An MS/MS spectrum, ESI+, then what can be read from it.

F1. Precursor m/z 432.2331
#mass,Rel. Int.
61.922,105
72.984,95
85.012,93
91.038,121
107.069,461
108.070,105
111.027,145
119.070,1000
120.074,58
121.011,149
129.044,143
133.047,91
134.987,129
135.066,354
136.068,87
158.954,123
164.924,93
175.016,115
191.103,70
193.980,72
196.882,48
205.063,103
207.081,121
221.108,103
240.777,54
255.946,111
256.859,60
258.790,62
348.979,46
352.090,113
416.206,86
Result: Low-mass fragments fit 119.070 C5H11O3+, 91.038 C3H7O3+. Observed at 363 s.

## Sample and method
Species: Homo sapiens
Acquired on: maXis
Method: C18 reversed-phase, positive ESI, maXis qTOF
Material: sputum
Data set: Cross Sectional CF Sputum Samples
